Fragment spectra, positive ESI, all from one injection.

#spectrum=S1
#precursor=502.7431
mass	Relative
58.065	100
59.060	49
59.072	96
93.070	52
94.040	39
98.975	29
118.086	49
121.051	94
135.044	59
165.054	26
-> Fragments with one fitting formula: 118.086 C5H12NO2+, 94.040 C4H4N3+, 93.070 C7H9+, 59.060 C2H7N2+, 58.065 C3H8N+. tR 0.7 min.

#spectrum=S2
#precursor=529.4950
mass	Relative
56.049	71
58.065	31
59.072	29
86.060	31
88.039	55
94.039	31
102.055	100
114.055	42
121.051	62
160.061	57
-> Fragments with one fitting formula: 160.061 C6H10NO4+, 114.055 C5H8NO2+, 102.055 C4H8NO2+, 88.039 C3H6NO2+, 86.060 C4H8NO+, 58.065 C3H8N+. tR 0.8 min.

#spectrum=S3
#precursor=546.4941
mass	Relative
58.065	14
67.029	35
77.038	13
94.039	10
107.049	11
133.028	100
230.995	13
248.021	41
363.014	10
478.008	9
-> Fragments with one fitting formula: 107.049 C7H7O+, 67.029 C3H3N2+, 58.065 C3H8N+. tR 0.8 min.

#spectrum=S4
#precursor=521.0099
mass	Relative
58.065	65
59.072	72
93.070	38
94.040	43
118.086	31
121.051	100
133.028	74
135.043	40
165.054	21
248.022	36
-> Fragments with one fitting formula: 118.086 C5H12NO2+, 93.070 C7H9+, 58.065 C3H8N+. tR 0.7 min.

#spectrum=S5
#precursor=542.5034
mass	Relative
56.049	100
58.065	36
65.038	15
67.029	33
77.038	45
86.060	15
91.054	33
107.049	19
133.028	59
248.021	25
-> Fragments with one fitting formula: 107.049 C7H7O+, 91.054 C7H7+, 86.060 C4H8NO+, 77.038 C6H5+, 67.029 C3H3N2+, 65.038 C5H5+, 58.065 C3H8N+. tR 0.8 min.

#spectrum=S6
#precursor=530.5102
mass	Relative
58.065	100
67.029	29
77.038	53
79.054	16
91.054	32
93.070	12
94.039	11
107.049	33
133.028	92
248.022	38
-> Fragments with one fitting formula: 107.049 C7H7O+, 93.070 C7H9+, 91.054 C7H7+, 79.054 C6H7+, 77.038 C6H5+, 67.029 C3H3N2+, 58.065 C3H8N+. tR 0.7 min.

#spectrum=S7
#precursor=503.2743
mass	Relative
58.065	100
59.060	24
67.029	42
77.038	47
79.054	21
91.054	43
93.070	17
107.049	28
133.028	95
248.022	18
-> Fragments with one fitting formula: 107.049 C7H7O+, 93.070 C7H9+, 91.054 C7H7+, 79.054 C6H7+, 77.038 C6H5+, 67.029 C3H3N2+, 59.060 C2H7N2+, 58.065 C3H8N+. tR 0.7 min.

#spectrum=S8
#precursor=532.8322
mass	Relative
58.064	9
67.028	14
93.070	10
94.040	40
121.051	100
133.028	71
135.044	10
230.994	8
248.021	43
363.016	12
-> Fragments with one fitting formula: 94.040 C4H4N3+, 93.070 C7H9+. tR 0.8 min.

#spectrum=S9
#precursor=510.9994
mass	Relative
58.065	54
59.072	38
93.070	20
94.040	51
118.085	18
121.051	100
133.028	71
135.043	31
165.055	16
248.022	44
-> Fragments with one fitting formula: 94.040 C4H4N3+, 93.070 C7H9+, 58.065 C3H8N+. tR 0.7 min.

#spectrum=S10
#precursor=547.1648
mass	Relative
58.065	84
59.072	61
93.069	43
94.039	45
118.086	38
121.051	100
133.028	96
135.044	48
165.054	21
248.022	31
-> Fragments with one fitting formula: 118.086 C5H12NO2+, 58.065 C3H8N+. tR 0.7 min.

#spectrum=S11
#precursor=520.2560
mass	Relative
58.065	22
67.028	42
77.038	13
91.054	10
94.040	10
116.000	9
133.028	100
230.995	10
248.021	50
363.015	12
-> Fragments with one fitting formula: 94.040 C4H4N3+, 91.054 C7H7+, 77.038 C6H5+, 58.065 C3H8N+. tR 0.8 min.

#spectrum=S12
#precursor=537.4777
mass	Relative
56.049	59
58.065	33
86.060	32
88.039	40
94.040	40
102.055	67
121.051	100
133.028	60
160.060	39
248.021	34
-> Fragments with one fitting formula: 160.060 C6H10NO4+, 88.039 C3H6NO2+, 86.060 C4H8NO+, 58.065 C3H8N+. tR 0.8 min.

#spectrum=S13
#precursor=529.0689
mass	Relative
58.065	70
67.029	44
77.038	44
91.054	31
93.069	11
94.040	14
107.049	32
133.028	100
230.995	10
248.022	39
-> Fragments with one fitting formula: 107.049 C7H7O+, 94.040 C4H4N3+, 91.054 C7H7+, 77.038 C6H5+, 58.065 C3H8N+. tR 0.7 min.

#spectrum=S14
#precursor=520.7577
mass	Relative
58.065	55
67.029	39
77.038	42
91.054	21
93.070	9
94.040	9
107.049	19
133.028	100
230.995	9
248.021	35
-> Fragments with one fitting formula: 107.049 C7H7O+, 94.040 C4H4N3+, 93.070 C7H9+, 91.054 C7H7+, 77.038 C6H5+, 67.029 C3H3N2+, 58.065 C3H8N+. tR 0.7 min.

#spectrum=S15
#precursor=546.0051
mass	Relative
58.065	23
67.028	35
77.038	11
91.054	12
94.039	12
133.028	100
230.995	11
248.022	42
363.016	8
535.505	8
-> Fragments with one fitting formula: 91.054 C7H7+, 58.065 C3H8N+. tR 0.8 min.

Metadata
Source given for the study: Water
Run details: material: drinking water passive sampler extract; method: pre-defined method, reversed-phase LC-HRMS
Tags: Network
